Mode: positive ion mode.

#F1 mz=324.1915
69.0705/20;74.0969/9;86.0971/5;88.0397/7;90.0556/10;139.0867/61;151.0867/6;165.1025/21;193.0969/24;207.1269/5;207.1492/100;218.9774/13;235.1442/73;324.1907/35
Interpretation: Tentative composition C16H26N3O4+. Retention 524 s.
Peaks: 324.1907 = precursor; 235.1442 = C13H19N2O2+; 207.1492 = C12H19N2O+; 193.0969 = C10H13N2O2+; 165.1025 = C9H13N2O+; 151.0867 = C8H11N2O+; 139.0867 = C7H11N2O+; 90.0556 = C3H8NO2+; 88.0397 = C3H6NO2+; 86.0971 = C5H12N+; 74.0969 = C4H12N+; 69.0705 = C5H9+

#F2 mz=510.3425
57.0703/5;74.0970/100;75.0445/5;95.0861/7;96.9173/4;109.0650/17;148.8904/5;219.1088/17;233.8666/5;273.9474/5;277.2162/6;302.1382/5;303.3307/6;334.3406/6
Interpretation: Tentative composition C28H48NO7+. Retention 527 s.
Peaks: 277.2162 = C18H29O2+; 109.0650 = C7H9O+; 95.0861 = C7H11+; 75.0445 = C3H7O2+; 74.0970 = C4H12N+; 57.0703 = C4H9+

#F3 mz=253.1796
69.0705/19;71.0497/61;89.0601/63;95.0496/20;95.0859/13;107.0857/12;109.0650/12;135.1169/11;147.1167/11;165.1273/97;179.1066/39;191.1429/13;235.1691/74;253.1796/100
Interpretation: C15H25O3+; most likely C15H24O3 as [M+H]+. No structure assigned. Retention 536 s.
Peaks: 253.1796 = precursor; 235.1691 = C15H23O2+; 191.1429 = C13H19O+; 179.1066 = C11H15O2+; 165.1273 = C11H17O+; 147.1167 = C11H15+; 135.1169 = C10H15+; 109.0650 = C7H9O+; 107.0857 = C8H11+; 95.0859 = C7H11+; 95.0496 = C6H7O+; 71.0497 = C4H7O+; 69.0705 = C5H9+

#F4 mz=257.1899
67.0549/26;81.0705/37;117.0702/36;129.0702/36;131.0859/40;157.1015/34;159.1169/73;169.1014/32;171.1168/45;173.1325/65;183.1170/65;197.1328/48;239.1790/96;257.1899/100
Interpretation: The ion is C18H25O+. Retention 541 s.
Peaks: 257.1899 = precursor; 197.1328 = C15H17+; 183.1170 = C14H15+; 173.1325 = C13H17+; 171.1168 = C13H15+; 169.1014 = C13H13+; 159.1169 = C12H15+; 157.1015 = C12H13+; 131.0859 = C10H11+; 129.0702 = C10H9+; 117.0702 = C9H9+; 81.0705 = C6H9+; 67.0549 = C5H7+

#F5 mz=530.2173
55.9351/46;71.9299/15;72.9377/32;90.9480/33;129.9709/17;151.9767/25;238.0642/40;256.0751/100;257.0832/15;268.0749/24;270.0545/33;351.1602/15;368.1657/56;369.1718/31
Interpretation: Mass differences fit C6H10O5 to 368.1657. Retention 543 s.

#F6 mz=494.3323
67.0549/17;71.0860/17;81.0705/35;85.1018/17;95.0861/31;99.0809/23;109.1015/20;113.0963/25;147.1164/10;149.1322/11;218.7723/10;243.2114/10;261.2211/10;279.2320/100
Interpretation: Tentative composition C24H48NO9+. Another ion of the same compound would help confirm this. Retention 544 s.
Peaks: 261.2211 = C18H29O+; 243.2114 = C18H27+; 149.1322 = C11H17+; 147.1164 = C11H15+; 113.0963 = C7H13O+; 109.1015 = C8H13+; 99.0809 = C6H11O+; 95.0861 = C7H11+; 85.1018 = C6H13+; 81.0705 = C6H9+; 71.0860 = C5H11+; 67.0549 = C5H7+

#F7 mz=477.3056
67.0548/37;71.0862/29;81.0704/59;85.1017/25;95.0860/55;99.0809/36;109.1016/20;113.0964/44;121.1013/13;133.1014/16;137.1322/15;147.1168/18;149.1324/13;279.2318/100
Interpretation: Tentative composition C24H45O9+. Retention 545 s.
Peaks: 279.2318 = C18H31O2+; 149.1324 = C11H17+; 147.1168 = C11H15+; 137.1322 = C10H17+; 133.1014 = C10H13+; 121.1013 = C9H13+; 113.0964 = C7H13O+; 109.1016 = C8H13+; 99.0809 = C6H11O+; 95.0860 = C7H11+; 85.1017 = C6H13+; 81.0704 = C6H9+; 71.0862 = C5H11+; 67.0548 = C5H7+

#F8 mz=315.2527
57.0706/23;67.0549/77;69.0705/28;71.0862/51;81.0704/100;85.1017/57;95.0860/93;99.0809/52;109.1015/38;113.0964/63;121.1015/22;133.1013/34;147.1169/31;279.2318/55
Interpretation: C18H35O4+; most likely C18H34O4 as [M+H]+. No structure assigned. Retention 545 s.
Peaks: 279.2318 = C18H31O2+; 147.1169 = C11H15+; 133.1013 = C10H13+; 121.1015 = C9H13+; 113.0964 = C7H13O+; 109.1015 = C8H13+; 99.0809 = C6H11O+; 95.0860 = C7H11+; 85.1017 = C6H13+; 81.0704 = C6H9+; 71.0862 = C5H11+; 69.0705 = C5H9+; 67.0549 = C5H7+; 57.0706 = C4H9+

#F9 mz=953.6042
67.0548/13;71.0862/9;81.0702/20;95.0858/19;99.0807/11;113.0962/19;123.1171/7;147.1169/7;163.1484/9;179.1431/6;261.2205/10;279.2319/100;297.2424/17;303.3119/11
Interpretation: Fragments with one fitting formula: 163.1484 C12H19+, 147.1169 C11H15+, 123.1171 C9H15+, 113.0962 C7H13O+, 99.0807 C6H11O+, 95.0858 C7H11+, 81.0702 C6H9+, 67.0548 C5H7+. Retention 545 s.

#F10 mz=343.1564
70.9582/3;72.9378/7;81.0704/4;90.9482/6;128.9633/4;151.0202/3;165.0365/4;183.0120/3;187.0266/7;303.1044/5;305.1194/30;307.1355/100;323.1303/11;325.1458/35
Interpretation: Mass differences fit H2O to 325.1458, 2 H2O to 307.1355. Retention 551 s.

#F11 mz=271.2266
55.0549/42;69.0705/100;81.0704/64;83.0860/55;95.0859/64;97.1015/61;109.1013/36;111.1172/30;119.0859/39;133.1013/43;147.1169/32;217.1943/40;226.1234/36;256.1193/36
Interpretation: The ion is C16H31O3+. Retention 555 s.
Peaks: 147.1169 = C11H15+; 133.1013 = C10H13+; 119.0859 = C9H11+; 111.1172 = C8H15+; 109.1013 = C8H13+; 97.1015 = C7H13+; 95.0859 = C7H11+; 83.0860 = C6H11+; 81.0704 = C6H9+; 69.0705 = C5H9+; 55.0549 = C4H7+

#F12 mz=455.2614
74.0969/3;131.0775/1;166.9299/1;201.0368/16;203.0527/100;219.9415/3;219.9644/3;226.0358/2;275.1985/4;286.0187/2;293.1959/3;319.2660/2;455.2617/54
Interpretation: C22H40NaO8+; most likely C22H40O8 as [M+Na]+. No structure assigned. Retention 562 s.
Peaks: 455.2617 = precursor; 203.0527 = C6H12NaO6+; 201.0368 = C6H10NaO6+

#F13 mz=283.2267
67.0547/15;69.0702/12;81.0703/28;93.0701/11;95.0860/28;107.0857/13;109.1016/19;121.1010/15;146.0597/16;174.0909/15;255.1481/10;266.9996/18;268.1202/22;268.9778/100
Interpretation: The ion is C17H31O3+. Much of the strong signal is not assigned to this ion. Retention 562 s.

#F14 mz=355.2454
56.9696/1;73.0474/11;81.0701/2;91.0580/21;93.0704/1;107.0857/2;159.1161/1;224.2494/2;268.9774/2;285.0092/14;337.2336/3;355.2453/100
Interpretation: Reads as siloxane background ion. Retention 563 s.

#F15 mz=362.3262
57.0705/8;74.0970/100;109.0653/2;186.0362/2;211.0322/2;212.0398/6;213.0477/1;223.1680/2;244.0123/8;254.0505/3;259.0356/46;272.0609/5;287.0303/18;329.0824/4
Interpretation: Tentative composition C20H44NO4+. Retention 573 s.
Peaks: 74.0970 = C4H12N+; 57.0705 = C4H9+

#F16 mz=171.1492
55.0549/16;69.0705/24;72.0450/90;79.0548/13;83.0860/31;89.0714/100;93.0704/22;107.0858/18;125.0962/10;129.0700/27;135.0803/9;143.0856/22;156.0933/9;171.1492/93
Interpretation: [M+H]+ of C9H18N2O; best candidate, uncertain: 3-Cyclohexyl-1,1-dimethylurea, CN(C)C(=O)NC1CCCCC1. A better scan would help confirm this. Retention 573 s.
Peaks: 171.1492 = precursor; 125.0962 = C8H13O+; 107.0858 = C8H11+; 93.0704 = C7H9+; 89.0714 = C3H9N2O+; 83.0860 = C6H11+; 79.0548 = C6H7+; 72.0450 = C3H6NO+; 69.0705 = C5H9+; 55.0549 = C4H7+
Possible structures for C9H18N2O [M+H]+ (probability): 3-Cyclohexyl-1,1-dimethylurea, CN(C)C(=O)NC1CCCCC1 58%; not listed 42%

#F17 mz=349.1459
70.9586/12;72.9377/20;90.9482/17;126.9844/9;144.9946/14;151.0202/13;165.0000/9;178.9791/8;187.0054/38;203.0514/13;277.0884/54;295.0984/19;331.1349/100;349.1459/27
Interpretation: Not annotated. Retention 573 s.

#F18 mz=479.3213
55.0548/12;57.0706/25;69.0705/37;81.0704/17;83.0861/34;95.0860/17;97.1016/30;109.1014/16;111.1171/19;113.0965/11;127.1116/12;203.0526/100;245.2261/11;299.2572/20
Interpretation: Fragments with one fitting formula: 127.1116 C8H15O+, 113.0965 C7H13O+, 111.1171 C8H15+, 109.1014 C8H13+, 97.1016 C7H13+, 95.0860 C7H11+, 83.0861 C6H11+, 81.0704 C6H9+, 69.0705 C5H9+, 55.0548 C4H7+. Retention 576 s.

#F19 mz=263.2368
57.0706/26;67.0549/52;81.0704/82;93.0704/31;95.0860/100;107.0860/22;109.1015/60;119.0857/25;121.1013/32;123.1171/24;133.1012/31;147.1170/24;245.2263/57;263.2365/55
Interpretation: The ion is C18H31O+. Retention 581 s.
Peaks: 263.2365 = precursor; 245.2263 = C18H29+; 147.1170 = C11H15+; 133.1012 = C10H13+; 123.1171 = C9H15+; 121.1013 = C9H13+; 119.0857 = C9H11+; 109.1015 = C8H13+; 107.0860 = C8H11+; 95.0860 = C7H11+; 93.0704 = C7H9+; 81.0704 = C6H9+; 67.0549 = C5H7+; 57.0706 = C4H9+

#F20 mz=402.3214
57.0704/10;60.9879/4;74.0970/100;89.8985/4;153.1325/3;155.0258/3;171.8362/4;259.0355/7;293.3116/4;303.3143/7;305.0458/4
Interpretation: Candidate ion formulas, none certain: C22H44NO5+, score 0.67. Under C22H44NO5+: peaks explained: 74.0970 C4H12N+, 57.0704 C4H9+. Retention 585 s.

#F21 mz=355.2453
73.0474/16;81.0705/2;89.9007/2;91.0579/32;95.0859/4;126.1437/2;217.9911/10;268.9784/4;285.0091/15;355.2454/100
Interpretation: Reads as siloxane background ion. Retention 587 s.

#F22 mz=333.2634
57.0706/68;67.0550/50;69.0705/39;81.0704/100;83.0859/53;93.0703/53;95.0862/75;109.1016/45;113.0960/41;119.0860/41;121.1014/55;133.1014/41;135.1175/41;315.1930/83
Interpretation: Tentative composition C18H37O5+. Retention 590 s.
Peaks: 135.1175 = C10H15+; 133.1014 = C10H13+; 121.1014 = C9H13+; 119.0860 = C9H11+; 113.0960 = C7H13O+; 109.1016 = C8H13+; 95.0862 = C7H11+; 93.0703 = C7H9+; 83.0859 = C6H11+; 81.0704 = C6H9+; 69.0705 = C5H9+; 67.0550 = C5H7+; 57.0706 = C4H9+

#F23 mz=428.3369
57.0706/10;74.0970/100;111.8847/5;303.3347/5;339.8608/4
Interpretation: Tentative composition C24H46NO5+. Retention 591 s.
Peaks: 74.0970 = C4H12N+; 57.0706 = C4H9+

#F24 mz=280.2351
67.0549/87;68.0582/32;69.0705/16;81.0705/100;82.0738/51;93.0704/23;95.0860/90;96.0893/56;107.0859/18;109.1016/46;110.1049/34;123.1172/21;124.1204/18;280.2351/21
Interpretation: The ion is C18H31O2+. The selected precursor is its M+1 isotope peak. Retention 596 s.

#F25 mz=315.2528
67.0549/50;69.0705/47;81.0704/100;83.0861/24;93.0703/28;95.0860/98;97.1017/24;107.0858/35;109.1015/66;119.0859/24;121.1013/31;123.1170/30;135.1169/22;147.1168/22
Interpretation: Tentatively the lipid FA 18:1;O2 (C18H34O4, [M+H]+). Retention 598 s.
Peaks: 147.1168 = C11H15+; 135.1169 = C10H15+; 123.1170 = C9H15+; 121.1013 = C9H13+; 119.0859 = C9H11+; 109.1015 = C8H13+; 107.0858 = C8H11+; 97.1017 = C7H13+; 95.0860 = C7H11+; 93.0703 = C7H9+; 83.0861 = C6H11+; 81.0704 = C6H9+; 69.0705 = C5H9+; 67.0549 = C5H7+

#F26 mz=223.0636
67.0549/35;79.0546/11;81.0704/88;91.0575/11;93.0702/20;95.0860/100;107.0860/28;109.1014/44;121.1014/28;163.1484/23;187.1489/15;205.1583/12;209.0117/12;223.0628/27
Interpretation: Fragments with one fitting formula: 107.0860 C8H11+, 95.0860 C7H11+, 93.0702 C7H9+, 81.0704 C6H9+, 79.0546 C6H7+. Retention 603 s.

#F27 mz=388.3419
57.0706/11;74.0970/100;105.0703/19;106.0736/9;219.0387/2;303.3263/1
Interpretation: Tentative composition C22H46NO4+. Retention 609 s.
Peaks: 105.0703 = C8H9+; 74.0970 = C4H12N+; 57.0706 = C4H9+

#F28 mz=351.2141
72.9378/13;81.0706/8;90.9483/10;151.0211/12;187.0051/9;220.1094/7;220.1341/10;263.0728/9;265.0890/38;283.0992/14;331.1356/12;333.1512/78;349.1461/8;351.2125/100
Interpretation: Unassigned. Retention 611 s.

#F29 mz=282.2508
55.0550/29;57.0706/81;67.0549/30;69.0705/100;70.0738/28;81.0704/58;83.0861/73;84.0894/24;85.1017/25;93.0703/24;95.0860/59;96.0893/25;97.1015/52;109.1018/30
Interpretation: Fragments with one fitting formula: 85.1017 C6H13+, 81.0704 C6H9+, 69.0705 C5H9+, 67.0549 C5H7+. Retention 617 s.

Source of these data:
Sample origin: Phormidium molle SAG 26.99
MS platform: Q Exactive HF
Preparation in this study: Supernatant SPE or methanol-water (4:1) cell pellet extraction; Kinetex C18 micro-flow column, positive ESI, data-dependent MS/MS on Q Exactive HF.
Sample metadata: extract: solid-phase extraction of supernatant; method: C18 reverse phase, positive ESI, Q Exactive HF; material: culture supernatant (SPE)
Dataset: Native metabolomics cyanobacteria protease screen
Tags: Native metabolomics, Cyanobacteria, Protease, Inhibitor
